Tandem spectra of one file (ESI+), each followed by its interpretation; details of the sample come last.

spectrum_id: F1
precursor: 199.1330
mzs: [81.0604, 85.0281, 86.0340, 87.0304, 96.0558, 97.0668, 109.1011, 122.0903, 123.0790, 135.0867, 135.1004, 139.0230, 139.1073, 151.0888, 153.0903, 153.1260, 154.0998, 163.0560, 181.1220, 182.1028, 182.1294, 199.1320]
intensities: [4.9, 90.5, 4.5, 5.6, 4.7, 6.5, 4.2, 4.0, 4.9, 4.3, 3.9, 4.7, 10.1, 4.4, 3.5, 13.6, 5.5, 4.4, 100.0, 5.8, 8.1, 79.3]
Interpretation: Likely formula C11H18O3 ([M+H]+, ion C11H19O3+). tR 223 s.
Assigned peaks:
  199.1320: C11H19O3+ precursor
  181.1220: C11H17O2+ (H2O lost)
  153.1260: C10H17O+ (CH2O2 lost)
  123.0790: C8H11O+ (C3H8O2 lost)
  109.1011: C8H13+ (C3H6O3 lost)
  85.0281: C4H5O2+
Possible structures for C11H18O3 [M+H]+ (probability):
  4-(4-methylcyclohexyl)-4-oxobutanoic acid, CC1CCC(C(=O)CCC(=O)O)CC1, p=13%
  2-hexyl-6-methyl-1,3-dioxin-4-one, CCCCCCC1OC(=O)C=C(C)O1, p=7%
  CCCCCC(=O)CC1CCC(=O)O1 (in silico), p=3%
  none of these, p=77%

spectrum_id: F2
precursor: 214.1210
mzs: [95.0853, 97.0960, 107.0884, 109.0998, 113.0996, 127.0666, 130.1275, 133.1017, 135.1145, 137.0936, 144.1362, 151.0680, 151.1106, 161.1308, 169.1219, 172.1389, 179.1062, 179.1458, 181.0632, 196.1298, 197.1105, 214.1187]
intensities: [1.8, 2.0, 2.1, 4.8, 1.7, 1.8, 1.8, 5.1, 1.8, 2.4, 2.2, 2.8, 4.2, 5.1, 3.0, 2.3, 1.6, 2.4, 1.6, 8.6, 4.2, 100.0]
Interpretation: Ion formula probably C12H17NNaO+. Another ion of the same compound would help confirm this. tR 229 s.

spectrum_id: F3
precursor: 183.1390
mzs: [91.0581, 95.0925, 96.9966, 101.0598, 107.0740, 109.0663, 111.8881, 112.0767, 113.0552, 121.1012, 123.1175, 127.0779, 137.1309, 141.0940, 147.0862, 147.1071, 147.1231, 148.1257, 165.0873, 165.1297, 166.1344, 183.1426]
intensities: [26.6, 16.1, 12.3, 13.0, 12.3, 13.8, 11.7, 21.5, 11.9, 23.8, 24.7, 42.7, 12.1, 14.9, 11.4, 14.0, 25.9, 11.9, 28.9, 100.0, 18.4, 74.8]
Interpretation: Losses from the precursor: H2O to 165.1297, C3H6 to 141.0940, C4H8 to 127.0779, C2H4O2 to 123.1175. By mass alone: 123.1175 C9H15+, 109.0663 C7H9O+. tR 225 s.

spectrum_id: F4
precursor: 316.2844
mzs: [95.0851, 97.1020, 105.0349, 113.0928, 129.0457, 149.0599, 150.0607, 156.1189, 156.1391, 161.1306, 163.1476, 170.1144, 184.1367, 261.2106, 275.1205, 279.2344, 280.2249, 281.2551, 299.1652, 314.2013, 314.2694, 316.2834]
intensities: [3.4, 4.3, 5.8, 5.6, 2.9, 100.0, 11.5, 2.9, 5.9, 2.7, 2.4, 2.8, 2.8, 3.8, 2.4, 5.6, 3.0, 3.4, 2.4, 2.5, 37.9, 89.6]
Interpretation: Ion formula probably C18H38NO3+. tR 222 s.

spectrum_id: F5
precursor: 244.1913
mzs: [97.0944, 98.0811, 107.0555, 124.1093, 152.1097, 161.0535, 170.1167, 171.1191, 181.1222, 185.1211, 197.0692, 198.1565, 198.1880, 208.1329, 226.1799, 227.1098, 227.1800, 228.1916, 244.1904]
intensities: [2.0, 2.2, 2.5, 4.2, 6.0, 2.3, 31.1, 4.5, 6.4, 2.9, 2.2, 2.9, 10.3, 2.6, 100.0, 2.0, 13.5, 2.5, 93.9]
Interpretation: Ion formula probably C13H26NO3+. This scan alone may not settle the call. tR 223 s.
Assigned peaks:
  244.1904: C13H26NO3+ precursor
  226.1799: C13H24NO2+ (H2O lost)
  181.1222: C11H17O2+ (C2H9NO lost)
  170.1167: C9H16NO2+ (C4H10O lost)

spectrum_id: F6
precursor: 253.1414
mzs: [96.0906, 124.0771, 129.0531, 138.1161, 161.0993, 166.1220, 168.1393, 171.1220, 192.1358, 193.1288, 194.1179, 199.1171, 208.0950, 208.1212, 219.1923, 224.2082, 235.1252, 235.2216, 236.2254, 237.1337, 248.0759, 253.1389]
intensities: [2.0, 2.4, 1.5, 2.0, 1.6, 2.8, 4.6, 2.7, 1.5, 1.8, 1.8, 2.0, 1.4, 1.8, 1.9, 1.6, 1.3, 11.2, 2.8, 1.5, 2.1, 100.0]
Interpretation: Ion formula probably C12H22NaO4+. Another ion of the same compound would help confirm this. tR 223 s.

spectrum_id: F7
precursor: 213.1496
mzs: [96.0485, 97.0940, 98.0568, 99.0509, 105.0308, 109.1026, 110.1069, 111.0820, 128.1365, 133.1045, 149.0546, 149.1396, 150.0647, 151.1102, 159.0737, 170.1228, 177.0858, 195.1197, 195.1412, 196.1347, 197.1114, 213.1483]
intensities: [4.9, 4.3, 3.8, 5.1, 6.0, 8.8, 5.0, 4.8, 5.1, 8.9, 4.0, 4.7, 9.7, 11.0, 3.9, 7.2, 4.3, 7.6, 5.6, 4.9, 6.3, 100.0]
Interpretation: Ion formula probably C12H21O3+. This scan alone may not settle the call. tR 224 s.

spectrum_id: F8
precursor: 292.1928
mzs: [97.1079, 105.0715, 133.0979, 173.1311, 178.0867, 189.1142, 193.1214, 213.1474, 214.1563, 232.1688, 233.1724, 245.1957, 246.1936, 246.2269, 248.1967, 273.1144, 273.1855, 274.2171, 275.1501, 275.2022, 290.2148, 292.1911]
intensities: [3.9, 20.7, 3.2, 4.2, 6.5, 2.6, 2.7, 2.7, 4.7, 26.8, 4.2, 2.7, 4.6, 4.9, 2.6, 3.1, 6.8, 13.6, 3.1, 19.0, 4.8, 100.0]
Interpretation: Ion formula probably C17H26NO3+. This scan alone may not settle the call. tR 225 s.

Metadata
Organism or sample type: Homo sapiens
Instrument: maXis
Extract: 80% methanol
Method: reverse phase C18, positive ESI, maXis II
Treatment: decomposition of donor body outdoors
Clinical group: deceased
Material: skin swab
Study: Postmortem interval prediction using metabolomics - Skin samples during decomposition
